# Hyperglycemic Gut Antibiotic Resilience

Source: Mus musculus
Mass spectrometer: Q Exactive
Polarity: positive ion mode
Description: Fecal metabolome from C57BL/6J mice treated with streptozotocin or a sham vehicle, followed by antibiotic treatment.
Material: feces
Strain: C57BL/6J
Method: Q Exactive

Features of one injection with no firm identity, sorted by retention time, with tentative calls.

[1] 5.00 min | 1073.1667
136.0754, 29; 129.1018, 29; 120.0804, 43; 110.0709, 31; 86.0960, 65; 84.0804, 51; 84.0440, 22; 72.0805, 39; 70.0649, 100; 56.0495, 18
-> Fragments with one fitting formula: 120.0804 C8H10N+, 86.0960 C5H12N+, 84.0804 C5H10N+, 84.0440 C4H6NO+, 72.0805 C4H10N+, 70.0649 C4H8N+, 56.0495 C3H6N+.

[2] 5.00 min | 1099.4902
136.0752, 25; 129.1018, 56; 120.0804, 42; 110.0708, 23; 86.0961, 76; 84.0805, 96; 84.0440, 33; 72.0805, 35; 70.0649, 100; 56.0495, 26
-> Fragments with one fitting formula: 120.0804 C8H10N+, 86.0961 C5H12N+, 84.0805 C5H10N+, 84.0440 C4H6NO+, 72.0805 C4H10N+, 70.0649 C4H8N+, 56.0495 C3H6N+.

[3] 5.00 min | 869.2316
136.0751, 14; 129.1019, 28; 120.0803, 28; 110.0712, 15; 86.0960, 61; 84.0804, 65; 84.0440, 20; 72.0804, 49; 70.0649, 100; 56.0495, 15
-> Fragments with one fitting formula: 120.0803 C8H10N+, 86.0960 C5H12N+, 84.0804 C5H10N+, 84.0440 C4H6NO+, 72.0804 C4H10N+, 70.0649 C4H8N+, 56.0495 C3H6N+.

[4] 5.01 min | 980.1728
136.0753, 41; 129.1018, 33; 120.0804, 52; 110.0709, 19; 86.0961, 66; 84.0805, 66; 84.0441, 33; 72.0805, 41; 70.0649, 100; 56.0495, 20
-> Fragments with one fitting formula: 120.0804 C8H10N+, 86.0961 C5H12N+, 84.0805 C5H10N+, 84.0441 C4H6NO+, 72.0805 C4H10N+, 70.0649 C4H8N+, 56.0495 C3H6N+.

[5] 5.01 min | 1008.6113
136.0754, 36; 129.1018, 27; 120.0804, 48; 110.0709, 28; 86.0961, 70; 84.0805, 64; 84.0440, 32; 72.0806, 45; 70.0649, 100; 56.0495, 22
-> Fragments with one fitting formula: 120.0804 C8H10N+, 86.0961 C5H12N+, 84.0805 C5H10N+, 84.0440 C4H6NO+, 72.0806 C4H10N+, 70.0649 C4H8N+, 56.0495 C3H6N+.

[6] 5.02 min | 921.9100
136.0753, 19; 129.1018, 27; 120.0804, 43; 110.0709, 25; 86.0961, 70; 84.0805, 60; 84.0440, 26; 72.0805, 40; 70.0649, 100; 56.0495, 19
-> Fragments with one fitting formula: 120.0804 C8H10N+, 86.0961 C5H12N+, 84.0805 C5H10N+, 84.0440 C4H6NO+, 72.0805 C4H10N+, 70.0649 C4H8N+, 56.0495 C3H6N+.

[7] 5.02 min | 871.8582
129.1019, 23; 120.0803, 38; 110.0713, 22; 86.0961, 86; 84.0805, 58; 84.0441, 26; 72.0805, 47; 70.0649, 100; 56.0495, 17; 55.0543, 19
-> Fragments with one fitting formula: 120.0803 C8H10N+, 86.0961 C5H12N+, 84.0805 C5H10N+, 84.0441 C4H6NO+, 72.0805 C4H10N+, 70.0649 C4H8N+, 56.0495 C3H6N+, 55.0543 C4H7+.

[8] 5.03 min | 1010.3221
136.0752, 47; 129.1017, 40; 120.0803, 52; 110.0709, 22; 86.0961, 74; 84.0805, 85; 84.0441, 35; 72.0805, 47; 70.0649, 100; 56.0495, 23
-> Fragments with one fitting formula: 120.0803 C8H10N+, 86.0961 C5H12N+, 84.0805 C5H10N+, 84.0441 C4H6NO+, 72.0805 C4H10N+, 70.0649 C4H8N+, 56.0495 C3H6N+.

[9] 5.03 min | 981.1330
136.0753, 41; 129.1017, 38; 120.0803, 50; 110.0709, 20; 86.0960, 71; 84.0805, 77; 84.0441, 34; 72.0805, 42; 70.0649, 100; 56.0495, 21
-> Fragments with one fitting formula: 120.0803 C8H10N+, 86.0960 C5H12N+, 84.0805 C5H10N+, 84.0441 C4H6NO+, 72.0805 C4H10N+, 70.0649 C4H8N+, 56.0495 C3H6N+.

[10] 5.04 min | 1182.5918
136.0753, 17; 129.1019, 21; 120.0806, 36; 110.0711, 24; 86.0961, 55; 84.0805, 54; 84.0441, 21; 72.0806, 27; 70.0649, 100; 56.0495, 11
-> Fragments with one fitting formula: 120.0806 C8H10N+, 86.0961 C5H12N+, 84.0805 C5H10N+, 84.0441 C4H6NO+, 72.0806 C4H10N+, 70.0649 C4H8N+, 56.0495 C3H6N+.

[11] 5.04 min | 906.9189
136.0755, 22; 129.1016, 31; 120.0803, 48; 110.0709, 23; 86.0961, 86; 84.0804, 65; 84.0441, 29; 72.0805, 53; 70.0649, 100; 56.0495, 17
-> Fragments with one fitting formula: 136.0755 C8H10NO+, 120.0803 C8H10N+, 86.0961 C5H12N+, 84.0804 C5H10N+, 84.0441 C4H6NO+, 72.0805 C4H10N+, 70.0649 C4H8N+, 56.0495 C3H6N+.

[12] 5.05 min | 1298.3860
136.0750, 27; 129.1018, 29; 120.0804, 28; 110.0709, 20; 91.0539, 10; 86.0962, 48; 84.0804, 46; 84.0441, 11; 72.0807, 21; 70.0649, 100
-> Fragments with one fitting formula: 120.0804 C8H10N+, 91.0539 C7H7+, 86.0962 C5H12N+, 84.0804 C5H10N+, 84.0441 C4H6NO+, 72.0807 C4H10N+, 70.0649 C4H8N+.

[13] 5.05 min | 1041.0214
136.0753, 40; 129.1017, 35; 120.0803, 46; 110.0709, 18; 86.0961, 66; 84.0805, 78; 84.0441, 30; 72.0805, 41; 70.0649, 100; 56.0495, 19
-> Fragments with one fitting formula: 120.0803 C8H10N+, 86.0961 C5H12N+, 84.0805 C5H10N+, 84.0441 C4H6NO+, 72.0805 C4H10N+, 70.0649 C4H8N+, 56.0495 C3H6N+.

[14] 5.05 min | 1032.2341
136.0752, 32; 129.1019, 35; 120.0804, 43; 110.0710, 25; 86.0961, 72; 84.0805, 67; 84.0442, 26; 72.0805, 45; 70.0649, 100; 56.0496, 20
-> Fragments with one fitting formula: 120.0804 C8H10N+, 86.0961 C5H12N+, 84.0805 C5H10N+, 84.0442 C4H6NO+, 72.0805 C4H10N+, 70.0649 C4H8N+, 56.0496 C3H6N+.

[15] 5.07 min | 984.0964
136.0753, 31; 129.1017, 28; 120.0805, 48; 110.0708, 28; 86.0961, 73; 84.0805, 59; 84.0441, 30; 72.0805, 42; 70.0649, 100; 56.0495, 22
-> Fragments with one fitting formula: 120.0805 C8H10N+, 86.0961 C5H12N+, 84.0805 C5H10N+, 84.0441 C4H6NO+, 72.0805 C4H10N+, 70.0649 C4H8N+, 56.0495 C3H6N+.
